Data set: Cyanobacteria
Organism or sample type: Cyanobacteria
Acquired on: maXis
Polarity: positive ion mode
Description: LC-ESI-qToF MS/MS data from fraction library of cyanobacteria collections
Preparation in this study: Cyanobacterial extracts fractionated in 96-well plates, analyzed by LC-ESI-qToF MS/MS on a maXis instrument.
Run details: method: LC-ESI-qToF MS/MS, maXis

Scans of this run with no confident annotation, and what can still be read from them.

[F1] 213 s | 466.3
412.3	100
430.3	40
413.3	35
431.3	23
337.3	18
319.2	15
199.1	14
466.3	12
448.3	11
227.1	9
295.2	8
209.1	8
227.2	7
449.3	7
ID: [M+H]+ of C26H43NO6, probably glycocholic acid, CC(CCC(=O)NCC(=O)O)C1CCC2C3C(O)CC4CC(O)CCC4(C)C3CC(O)C12C. Class: Steroids and steroid derivatives. (p = 0.89).
Possible structures for C26H43NO6 [M+H]+ (probability): glycocholic acid, CC(CCC(=O)NCC(=O)O)C1CCC2C3C(O)CC4CC(O)CCC4(C)C3CC(O)C12C, p=0.89 | something else, p=0.11

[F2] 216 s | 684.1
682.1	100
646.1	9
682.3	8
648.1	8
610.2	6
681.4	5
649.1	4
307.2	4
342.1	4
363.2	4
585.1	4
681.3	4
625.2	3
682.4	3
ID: Tentative composition C28H37Cl2N3NaO7S2+. This ion alone may not settle the call.

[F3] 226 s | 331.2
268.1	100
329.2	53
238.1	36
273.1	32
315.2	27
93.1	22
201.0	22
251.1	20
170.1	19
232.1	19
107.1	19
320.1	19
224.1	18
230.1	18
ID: Tentative composition C20H27O4+. A better scan would help confirm this.

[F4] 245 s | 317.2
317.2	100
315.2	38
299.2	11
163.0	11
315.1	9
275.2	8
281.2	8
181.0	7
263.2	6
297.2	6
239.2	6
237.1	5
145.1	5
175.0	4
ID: Tentative composition C20H29O3+. A better scan would help confirm this.

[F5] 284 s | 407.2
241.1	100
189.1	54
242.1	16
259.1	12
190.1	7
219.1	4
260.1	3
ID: Likely formula C23H28O5 ([M+Na]+, ion C23H28NaO5+). (p = 0.80)

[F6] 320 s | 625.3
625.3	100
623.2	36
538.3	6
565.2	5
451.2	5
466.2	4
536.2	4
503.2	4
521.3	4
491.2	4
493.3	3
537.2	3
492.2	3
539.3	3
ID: Likely formula C35H36N4O7 ([M+H]+, ion C35H37N4O7+).

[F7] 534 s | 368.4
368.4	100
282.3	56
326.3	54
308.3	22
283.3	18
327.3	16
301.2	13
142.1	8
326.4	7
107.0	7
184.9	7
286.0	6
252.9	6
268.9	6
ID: Fragment formulas: 326.3 C21H44NO+, 282.3 C19H40N+. Tentative composition C23H46NO2+. (p = 0.78)

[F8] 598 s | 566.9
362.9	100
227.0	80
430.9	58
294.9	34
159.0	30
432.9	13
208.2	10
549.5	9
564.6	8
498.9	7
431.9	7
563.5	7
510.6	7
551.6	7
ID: Reads as inorganic or metal-containing ion. (p = 0.80)
